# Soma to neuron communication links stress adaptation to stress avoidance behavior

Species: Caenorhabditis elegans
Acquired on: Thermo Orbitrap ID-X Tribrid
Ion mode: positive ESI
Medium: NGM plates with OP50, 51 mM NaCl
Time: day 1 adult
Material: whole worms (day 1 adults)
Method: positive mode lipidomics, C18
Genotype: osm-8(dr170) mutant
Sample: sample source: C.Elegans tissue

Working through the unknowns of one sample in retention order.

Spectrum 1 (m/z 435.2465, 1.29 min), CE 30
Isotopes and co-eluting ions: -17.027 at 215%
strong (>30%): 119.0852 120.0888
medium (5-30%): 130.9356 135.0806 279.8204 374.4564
Fragments with one fitting formula: 135.0806 C9H11O+, 119.0852 C9H11+.

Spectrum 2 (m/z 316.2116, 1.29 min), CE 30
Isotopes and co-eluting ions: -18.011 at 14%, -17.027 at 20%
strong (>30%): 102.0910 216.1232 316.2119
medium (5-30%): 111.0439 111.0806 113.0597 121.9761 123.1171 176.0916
[M+H]+ of C16H29NO5; best candidate, uncertain: COC(=O)CCC(=O)OCCN1C(C)(C)CC(O)CC1(C)C. Estimated probability 0.63.
Candidates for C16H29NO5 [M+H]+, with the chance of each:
- COC(=O)CCC(=O)OCCN1C(C)(C)CC(O)CC1(C)C, p=0.63
- none of these, p=0.37
Peaks:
- 102.0910 C5H12NO+
- 111.0439 C6H7O2+
- 111.0806 C7H11O+
- 113.0597 C6H9O2+
- 123.1171 C9H15+
- 176.0916 C7H14NO4+
- 216.1232 C10H18NO4+
- 316.2119 C16H30NO5+ (precursor)

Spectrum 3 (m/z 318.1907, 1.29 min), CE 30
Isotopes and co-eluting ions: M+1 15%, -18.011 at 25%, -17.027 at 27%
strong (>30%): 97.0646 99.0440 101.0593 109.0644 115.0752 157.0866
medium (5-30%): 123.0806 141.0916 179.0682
Ion C15H28NO6+, likely [M+NH4]+ of C15H24O6; structure open. Estimated probability 0.87.
Peaks:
- 97.0646 C6H9O+
- 99.0440 C5H7O2+
- 101.0593 C5H9O2+
- 109.0644 C7H9O+
- 115.0752 C6H11O2+
- 123.0806 C8H11O+
- 141.0916 C8H13O2+
- 157.0866 C8H13O3+

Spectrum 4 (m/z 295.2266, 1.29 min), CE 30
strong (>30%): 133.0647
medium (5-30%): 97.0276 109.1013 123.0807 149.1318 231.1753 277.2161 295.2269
Tentative composition C18H31O3+. Estimated probability 0.80. The spectrum may be mixed.
Peaks:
- 97.0276 C5H5O2+
- 109.1013 C8H13+
- 123.0807 C8H11O+
- 133.0647 C9H9O+
- 149.1318 C11H17+
- 277.2161 C18H29O2+ loss of H2O
- 295.2269 C18H31O3+ (precursor)

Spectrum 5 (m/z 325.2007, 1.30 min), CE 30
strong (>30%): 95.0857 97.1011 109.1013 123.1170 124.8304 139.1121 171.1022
Tentative composition C18H29O5+. Estimated probability 0.59. The spectrum may be mixed.
Peaks:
- 95.0857 C7H11+
- 97.1011 C7H13+
- 109.1013 C8H13+
- 123.1170 C9H15+
- 139.1121 C9H15O+
- 171.1022 C9H15O3+

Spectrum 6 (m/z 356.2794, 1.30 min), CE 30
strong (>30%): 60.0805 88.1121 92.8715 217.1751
Tentative composition C20H38NO4+. Estimated probability 0.85. The spectrum may be mixed.
Peaks:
- 60.0805 C3H10N+
- 88.1121 C5H14N+

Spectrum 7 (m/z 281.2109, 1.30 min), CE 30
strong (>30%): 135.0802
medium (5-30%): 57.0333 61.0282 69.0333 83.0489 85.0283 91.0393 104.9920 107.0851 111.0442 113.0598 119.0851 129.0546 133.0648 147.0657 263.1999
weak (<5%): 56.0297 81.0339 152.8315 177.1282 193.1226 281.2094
Tentative composition C17H29O3+. Estimated probability 0.85. The spectrum may be mixed.
Peaks:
- 57.0333 C3H5O+
- 61.0282 C2H5O2+
- 69.0333 C4H5O+
- 81.0339 C5H5O+
- 83.0489 C5H7O+
- 85.0283 C4H5O2+
- 91.0393 C3H7O3+
- 107.0851 C8H11+
- 111.0442 C6H7O2+
- 113.0598 C6H9O2+
- 119.0851 C9H11+
- 129.0546 C6H9O3+
- 133.0648 C9H9O+
- 135.0802 C9H11O+
- 193.1226 C12H17O2+ loss of C5H12O
- 263.1999 C17H27O2+ loss of H2O
- 281.2094 C17H29O3+ (precursor)

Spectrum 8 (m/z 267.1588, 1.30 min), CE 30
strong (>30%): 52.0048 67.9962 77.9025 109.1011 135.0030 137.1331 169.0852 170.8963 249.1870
Tentative composition C15H23O4+. Much of the strong signal is not assigned to this ion. The spectrum may be mixed.

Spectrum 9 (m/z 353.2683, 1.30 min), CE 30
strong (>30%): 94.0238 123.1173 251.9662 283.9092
Tentative composition C21H37O4+. This scan alone may not settle the call. Much of the strong signal is not assigned to this ion. The spectrum may be mixed.

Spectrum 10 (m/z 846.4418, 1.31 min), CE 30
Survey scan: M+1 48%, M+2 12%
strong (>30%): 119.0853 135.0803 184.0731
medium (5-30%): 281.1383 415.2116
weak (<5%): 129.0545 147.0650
Fragments with one fitting formula: 135.0803 C9H11O+, 119.0853 C9H11+.

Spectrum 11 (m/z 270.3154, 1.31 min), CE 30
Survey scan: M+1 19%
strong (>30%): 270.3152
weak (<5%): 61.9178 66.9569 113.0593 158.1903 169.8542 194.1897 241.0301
Tentative composition C18H40N+. This scan alone may not settle the call.

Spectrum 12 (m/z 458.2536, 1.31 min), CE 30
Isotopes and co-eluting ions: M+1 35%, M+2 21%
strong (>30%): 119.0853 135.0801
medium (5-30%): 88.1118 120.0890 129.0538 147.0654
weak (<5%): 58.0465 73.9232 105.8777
Formula candidates: C26H36NO6+ (68% of fragment height). Top candidate: [M+H]+ of C26H35NO6. If C26H36NO6+: main product ions: 147.0654 C6H11O4+, 135.0801 C9H11O+, 129.0538 C6H9O3+, 119.0853 C9H11+, 88.1118 C5H14N+.

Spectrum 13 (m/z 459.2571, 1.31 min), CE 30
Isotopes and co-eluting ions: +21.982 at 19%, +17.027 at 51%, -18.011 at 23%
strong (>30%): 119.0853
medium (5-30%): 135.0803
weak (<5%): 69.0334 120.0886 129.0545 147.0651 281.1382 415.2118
Fragments with one fitting formula: 135.0803 C9H11O+, 119.0853 C9H11+.

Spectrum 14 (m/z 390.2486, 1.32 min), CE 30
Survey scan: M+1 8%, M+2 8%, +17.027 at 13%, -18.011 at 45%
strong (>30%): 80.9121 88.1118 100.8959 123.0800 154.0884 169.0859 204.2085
Tentative composition C19H36NO7+. This ion alone may not settle the call. Much of the strong signal is not assigned to this ion.

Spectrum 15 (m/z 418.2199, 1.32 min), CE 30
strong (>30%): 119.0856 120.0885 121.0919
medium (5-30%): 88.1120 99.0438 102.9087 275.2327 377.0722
Fragments with one fitting formula: 119.0856 C9H11+, 99.0438 C5H7O2+, 88.1120 C5H14N+. The spectrum may be mixed.
